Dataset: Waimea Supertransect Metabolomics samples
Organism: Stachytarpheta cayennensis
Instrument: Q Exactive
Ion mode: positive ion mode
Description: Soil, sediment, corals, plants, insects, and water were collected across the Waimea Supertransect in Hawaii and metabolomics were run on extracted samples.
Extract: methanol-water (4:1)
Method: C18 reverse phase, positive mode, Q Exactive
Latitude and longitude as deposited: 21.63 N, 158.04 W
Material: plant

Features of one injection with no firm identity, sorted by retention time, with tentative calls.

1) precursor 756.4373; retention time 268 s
81.070 (743) [C6H9+] 85.029 (857) [C4H5O2+] 95.086 (800) [C7H11+] 97.029 (498) [C5H5O2+] 105.019 (992) [C3H5O4+] 109.101 (730) [C8H13+] 123.117 (404) [C9H15+] 127.039 (999) [C6H7O3+] 135.117 (352) [C10H15+] 149.132 (919) [C11H17+] 163.148 (344) [C12H19+] 231.050 (561) [C9H11O7+] 275.273 (776) [C20H35+] 293.284 (340) [C20H37O+]
Annotation?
Ion formula probably C35H66NO16+.

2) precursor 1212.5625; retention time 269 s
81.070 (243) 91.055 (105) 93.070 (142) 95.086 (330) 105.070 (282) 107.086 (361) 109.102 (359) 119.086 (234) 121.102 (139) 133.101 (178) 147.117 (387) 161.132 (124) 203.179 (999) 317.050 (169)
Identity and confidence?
Small ions: 147.117 C11H15+, 133.101 C10H13+, 121.102 C9H13+, 119.086 C9H11+, 109.102 C8H13+, 107.086 C8H11+, 105.070 C8H9+, 95.086 C7H11+, 93.070 C7H9+, 91.055 C7H7+, 81.070 C6H9+. Formula: undetermined. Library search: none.

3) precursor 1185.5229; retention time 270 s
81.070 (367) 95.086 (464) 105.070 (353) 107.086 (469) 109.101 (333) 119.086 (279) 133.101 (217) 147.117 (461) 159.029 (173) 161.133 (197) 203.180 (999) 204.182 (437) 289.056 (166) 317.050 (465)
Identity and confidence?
Small ions: 161.133 C12H17+, 147.117 C11H15+, 133.101 C10H13+, 119.086 C9H11+, 109.101 C8H13+, 107.086 C8H11+, 105.070 C8H9+, 95.086 C7H11+, 81.070 C6H9+. Formula: undetermined. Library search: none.
